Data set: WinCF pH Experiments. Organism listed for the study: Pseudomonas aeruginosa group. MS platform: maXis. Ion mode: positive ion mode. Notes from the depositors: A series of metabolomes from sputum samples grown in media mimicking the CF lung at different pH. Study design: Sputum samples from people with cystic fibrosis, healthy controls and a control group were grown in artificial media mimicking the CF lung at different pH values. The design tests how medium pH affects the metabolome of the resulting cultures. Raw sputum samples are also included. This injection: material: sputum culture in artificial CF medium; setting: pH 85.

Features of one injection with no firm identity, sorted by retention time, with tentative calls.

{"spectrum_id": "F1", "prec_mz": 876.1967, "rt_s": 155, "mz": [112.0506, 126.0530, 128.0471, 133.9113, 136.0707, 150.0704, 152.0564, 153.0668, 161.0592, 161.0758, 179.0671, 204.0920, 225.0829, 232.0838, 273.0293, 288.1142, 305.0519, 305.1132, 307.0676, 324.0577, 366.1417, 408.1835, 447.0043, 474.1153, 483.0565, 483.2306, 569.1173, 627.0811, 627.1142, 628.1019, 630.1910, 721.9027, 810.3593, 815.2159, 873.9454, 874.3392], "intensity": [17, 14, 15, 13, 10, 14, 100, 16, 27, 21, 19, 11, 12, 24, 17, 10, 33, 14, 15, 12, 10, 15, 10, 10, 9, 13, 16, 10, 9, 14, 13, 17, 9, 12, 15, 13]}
Tentative composition C30H40N9O18P2+.
Assigned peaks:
- 204.0920: C5H20NO3P2+
- 153.0668: C5H14O3P+
- 152.0564: C5H6N5O+
- 136.0707: C3H10N3O3+
- 128.0471: C2H11NO3P+
- 112.0506: C4H6N3O+

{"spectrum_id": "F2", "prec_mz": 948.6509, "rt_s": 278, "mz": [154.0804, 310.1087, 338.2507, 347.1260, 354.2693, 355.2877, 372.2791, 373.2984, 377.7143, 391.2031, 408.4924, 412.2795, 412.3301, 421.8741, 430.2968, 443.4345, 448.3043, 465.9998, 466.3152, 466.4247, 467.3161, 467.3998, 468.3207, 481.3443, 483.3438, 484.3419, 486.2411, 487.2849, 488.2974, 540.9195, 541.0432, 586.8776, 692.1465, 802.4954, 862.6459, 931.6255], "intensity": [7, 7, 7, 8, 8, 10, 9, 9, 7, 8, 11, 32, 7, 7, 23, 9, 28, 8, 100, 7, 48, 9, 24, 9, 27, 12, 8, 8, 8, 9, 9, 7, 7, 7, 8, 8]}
Tentative composition C52H90N3O12+. Another ion of the same compound would help confirm this.
Assigned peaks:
- 931.6255: C52H87N2O12+ loss of NH3
- 862.6459: C49H88N3O9+ loss of C3H2O3
- 484.3419: C30H46NO4+
- 468.3207: C28H42N3O3+
- 467.3998: C31H51N2O+
- 466.4247: C29H56NO3+
- 466.3152: C26H44NO6+
- 448.3043: C26H42NO5+
- 443.4345: C30H55N2+
- 412.3301: C26H42N3O+
- 412.2795: C21H38N3O5+
- 355.2877: C24H37NO+•
- 310.1087: C18H16NO4+

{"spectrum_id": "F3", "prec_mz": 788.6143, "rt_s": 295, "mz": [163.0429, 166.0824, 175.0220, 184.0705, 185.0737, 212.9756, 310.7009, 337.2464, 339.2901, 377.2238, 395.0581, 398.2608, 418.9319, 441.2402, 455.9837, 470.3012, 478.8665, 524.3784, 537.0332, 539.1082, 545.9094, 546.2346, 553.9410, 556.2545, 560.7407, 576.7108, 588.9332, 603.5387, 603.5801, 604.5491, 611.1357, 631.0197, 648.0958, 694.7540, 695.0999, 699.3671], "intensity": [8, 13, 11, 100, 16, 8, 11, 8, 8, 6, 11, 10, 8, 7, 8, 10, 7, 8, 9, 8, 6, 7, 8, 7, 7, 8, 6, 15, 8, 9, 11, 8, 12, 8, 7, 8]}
Tentative composition C44H87NO8P+.

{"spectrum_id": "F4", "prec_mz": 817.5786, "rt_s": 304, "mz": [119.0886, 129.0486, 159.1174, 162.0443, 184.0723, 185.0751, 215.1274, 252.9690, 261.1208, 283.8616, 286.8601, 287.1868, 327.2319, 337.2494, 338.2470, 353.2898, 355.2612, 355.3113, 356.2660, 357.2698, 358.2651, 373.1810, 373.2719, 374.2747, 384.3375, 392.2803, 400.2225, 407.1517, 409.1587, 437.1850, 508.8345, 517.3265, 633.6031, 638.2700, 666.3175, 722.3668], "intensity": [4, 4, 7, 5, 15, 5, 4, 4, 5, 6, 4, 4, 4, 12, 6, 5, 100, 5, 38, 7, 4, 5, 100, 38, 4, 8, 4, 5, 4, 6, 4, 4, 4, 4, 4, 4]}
Tentative composition C48H81O10+. The call may need more than this one scan.
Assigned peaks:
- 373.2719: C24H37O3+
- 373.1810: C25H25O3+
- 355.2612: C24H35O2+
- 159.1174: C12H15+
Possible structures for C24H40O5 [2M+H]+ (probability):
- 30% cholic acid, CC(CCC(=O)O)C1CCC2C3C(O)CC4CC(O)CCC4(C)C3CC(O)C12C
- 4% avicholic acid, CC(CCC(=O)O)C1C(O)CC2C3C(O)CC4CC(O)CCC4(C)C3CCC21C
- 3% 1,3,12-Trihydroxycholan-24-oic acid, CC(CCC(=O)O)C1CCC2C3CCC4CC(O)CC(O)C4(C)C3CC(O)C12C
- 3% Cygnocholic acid, CC(CCC(=O)O)C1CC(O)C2C3C(O)CC4CC(O)CCC4(C)C3CCC12C
- 60% something else

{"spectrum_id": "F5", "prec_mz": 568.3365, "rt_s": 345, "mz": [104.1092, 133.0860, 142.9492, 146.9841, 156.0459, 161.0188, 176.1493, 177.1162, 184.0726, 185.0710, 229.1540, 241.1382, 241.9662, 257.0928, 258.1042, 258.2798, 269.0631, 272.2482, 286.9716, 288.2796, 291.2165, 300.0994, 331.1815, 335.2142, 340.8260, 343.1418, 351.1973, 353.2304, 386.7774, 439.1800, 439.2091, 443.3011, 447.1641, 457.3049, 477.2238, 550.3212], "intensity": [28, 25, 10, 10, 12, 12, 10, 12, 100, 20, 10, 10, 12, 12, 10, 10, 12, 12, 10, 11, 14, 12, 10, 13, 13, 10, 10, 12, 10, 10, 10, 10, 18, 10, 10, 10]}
Tentative composition C30H51NO7P+. A better scan would help confirm this.

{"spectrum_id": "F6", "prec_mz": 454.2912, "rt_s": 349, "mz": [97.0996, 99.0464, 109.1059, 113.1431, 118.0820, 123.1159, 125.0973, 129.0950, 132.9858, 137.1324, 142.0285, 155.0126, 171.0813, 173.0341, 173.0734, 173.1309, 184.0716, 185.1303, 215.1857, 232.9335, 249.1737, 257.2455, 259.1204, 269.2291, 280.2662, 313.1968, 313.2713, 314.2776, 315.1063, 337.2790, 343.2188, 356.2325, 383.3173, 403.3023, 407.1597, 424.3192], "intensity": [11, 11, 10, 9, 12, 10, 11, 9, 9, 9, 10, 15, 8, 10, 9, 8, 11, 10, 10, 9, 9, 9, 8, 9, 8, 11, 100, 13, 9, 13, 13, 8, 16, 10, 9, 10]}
Tentative composition C21H45NO7P+.

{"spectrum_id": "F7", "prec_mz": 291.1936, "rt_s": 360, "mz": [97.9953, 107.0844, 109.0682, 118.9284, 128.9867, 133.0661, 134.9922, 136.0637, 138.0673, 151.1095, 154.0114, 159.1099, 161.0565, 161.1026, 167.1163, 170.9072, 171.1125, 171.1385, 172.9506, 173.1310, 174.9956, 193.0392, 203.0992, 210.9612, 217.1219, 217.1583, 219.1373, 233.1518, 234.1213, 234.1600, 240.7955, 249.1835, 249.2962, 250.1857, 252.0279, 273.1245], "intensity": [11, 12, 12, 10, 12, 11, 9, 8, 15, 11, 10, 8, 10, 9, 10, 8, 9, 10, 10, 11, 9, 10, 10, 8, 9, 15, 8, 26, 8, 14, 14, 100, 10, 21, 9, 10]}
Tentative composition C18H27O3+. A better scan would help confirm this.
Assigned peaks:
- 249.1835: C16H25O2+ loss of C2H2O
- 234.1600: C15H22O2+•
- 233.1518: C15H21O2+ loss of C3H6O
- 219.1373: C14H19O2+ loss of C4H8O
- 217.1583: C15H21O+ loss of C3H6O2
- 217.1219: C14H17O2+ loss of C4H10O
- 171.1385: C10H19O2+
- 138.0673: C8H10O2+•
- 107.0844: C8H11+

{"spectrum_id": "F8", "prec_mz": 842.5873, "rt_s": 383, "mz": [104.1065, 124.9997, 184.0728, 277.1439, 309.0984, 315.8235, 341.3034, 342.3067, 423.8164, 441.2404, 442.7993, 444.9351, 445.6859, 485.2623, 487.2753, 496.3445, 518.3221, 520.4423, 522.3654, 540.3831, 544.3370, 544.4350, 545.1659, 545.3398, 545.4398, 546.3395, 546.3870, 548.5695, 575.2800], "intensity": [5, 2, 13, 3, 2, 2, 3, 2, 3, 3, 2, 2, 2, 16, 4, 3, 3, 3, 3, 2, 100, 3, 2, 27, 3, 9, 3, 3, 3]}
A weak lead: PC 38:4;O2, C46H84NO10P, [M+H]+. A better scan would help confirm this.
Assigned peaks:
- 546.3395: C24H53NO10P+
- 544.3370: C28H51NO7P+
- 104.1065: C5H14NO+

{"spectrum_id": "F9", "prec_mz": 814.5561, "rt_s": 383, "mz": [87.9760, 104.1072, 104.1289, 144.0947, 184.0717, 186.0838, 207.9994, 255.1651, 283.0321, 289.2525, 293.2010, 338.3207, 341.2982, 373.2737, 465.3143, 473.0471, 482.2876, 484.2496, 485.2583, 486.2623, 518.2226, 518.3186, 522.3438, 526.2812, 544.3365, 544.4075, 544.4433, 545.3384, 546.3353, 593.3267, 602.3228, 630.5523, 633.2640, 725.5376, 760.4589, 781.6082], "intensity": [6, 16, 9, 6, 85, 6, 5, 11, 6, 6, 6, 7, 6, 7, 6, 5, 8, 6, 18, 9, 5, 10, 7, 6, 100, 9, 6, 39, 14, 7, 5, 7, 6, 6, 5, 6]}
Tentative composition C44H81NO10P+.
Assigned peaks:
- 522.3438: C29H48NO7+
- 486.2623: C24H41NO7P+
- 482.2876: C22H45NO8P+
- 465.3143: C27H46O4P+
- 373.2737: C24H37O3+
- 289.2525: C20H33O+
- 207.9994: C5H7NO6P+
- 104.1072: C5H14NO+

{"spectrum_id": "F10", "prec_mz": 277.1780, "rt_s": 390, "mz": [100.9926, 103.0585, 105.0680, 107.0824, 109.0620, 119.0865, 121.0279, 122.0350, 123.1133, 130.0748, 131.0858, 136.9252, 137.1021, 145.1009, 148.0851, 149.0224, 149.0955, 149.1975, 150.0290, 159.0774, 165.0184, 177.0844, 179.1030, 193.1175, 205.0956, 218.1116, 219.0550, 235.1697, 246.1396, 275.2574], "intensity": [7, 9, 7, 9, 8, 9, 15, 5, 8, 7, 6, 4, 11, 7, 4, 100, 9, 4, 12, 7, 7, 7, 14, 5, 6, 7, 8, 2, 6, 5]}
Tentative composition C17H25O3+. A better scan would help confirm this.
Assigned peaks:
- 149.0955: C10H13O+
- 149.0224: C8H5O3+
- 145.1009: C11H13+
- 131.0858: C10H11+
- 121.0279: C7H5O2+

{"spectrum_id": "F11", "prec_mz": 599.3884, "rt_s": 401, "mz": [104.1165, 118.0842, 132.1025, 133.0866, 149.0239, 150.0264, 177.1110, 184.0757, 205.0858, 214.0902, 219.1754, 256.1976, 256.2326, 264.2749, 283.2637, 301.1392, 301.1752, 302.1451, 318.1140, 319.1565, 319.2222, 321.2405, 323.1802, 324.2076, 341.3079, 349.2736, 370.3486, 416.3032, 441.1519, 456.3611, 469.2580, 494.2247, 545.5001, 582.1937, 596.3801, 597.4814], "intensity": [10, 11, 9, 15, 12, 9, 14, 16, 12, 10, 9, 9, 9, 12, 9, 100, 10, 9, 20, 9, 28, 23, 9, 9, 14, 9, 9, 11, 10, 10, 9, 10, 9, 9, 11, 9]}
By mass alone: 133.0866 C6H13O3+, 132.1025 C6H14NO2+.

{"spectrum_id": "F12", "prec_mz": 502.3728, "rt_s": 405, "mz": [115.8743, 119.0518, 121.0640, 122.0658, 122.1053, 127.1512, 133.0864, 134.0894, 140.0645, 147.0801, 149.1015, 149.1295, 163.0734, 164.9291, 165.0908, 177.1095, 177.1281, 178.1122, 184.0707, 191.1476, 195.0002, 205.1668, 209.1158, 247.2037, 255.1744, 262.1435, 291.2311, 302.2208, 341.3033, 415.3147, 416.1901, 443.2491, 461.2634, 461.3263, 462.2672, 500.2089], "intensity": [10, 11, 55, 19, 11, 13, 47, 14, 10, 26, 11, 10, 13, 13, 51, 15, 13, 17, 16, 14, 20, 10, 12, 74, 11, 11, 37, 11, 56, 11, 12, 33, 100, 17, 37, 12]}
Tentative composition C27H52NO7+. Some main peaks are unassigned, so the spectrum may be mixed.

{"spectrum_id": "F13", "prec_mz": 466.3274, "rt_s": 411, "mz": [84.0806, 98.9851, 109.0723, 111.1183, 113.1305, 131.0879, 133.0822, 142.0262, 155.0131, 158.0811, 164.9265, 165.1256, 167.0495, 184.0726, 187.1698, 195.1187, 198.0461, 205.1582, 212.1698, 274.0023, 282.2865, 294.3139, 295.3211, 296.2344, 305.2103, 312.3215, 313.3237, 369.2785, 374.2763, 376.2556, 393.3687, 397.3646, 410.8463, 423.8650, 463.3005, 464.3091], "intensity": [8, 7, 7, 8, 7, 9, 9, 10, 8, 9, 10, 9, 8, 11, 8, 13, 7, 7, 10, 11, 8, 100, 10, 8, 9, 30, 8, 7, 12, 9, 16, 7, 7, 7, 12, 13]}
Probably LPE O-18:1, C23H48NO6P, as [M+H]+.
Assigned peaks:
- 296.2344: C14H35NO3P+
- 294.3139: C20H40N+
- 205.1582: C14H21O+
- 187.1698: C11H23O2+
- 158.0811: C7H12NO3+
- 142.0262: C2H9NO4P+
- 98.9851: H4O4P+
- 84.0806: C5H10N+

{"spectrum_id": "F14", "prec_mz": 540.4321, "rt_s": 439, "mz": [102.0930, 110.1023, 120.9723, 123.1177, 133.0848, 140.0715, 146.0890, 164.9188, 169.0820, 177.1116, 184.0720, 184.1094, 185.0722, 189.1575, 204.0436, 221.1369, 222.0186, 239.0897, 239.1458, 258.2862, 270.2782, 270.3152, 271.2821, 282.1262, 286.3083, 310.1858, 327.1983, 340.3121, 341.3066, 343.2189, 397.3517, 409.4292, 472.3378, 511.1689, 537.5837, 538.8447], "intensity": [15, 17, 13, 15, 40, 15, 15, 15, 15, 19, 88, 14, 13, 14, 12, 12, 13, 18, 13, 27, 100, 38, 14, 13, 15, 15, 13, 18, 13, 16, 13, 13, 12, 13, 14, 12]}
By mass alone: 140.0715 C7H10NO2+, 123.1177 C9H15+.

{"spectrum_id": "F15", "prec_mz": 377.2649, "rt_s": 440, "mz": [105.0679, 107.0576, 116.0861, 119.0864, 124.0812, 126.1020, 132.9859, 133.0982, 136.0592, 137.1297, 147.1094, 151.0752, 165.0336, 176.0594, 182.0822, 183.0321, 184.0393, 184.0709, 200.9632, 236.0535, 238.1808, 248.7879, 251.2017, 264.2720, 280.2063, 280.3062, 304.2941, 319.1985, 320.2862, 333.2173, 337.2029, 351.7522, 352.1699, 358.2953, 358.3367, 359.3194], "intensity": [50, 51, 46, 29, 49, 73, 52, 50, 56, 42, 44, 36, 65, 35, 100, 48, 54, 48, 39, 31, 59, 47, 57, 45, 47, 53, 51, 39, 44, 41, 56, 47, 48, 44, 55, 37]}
By mass alone: 126.1020 C6H12N3+, 119.0864 C9H11+.
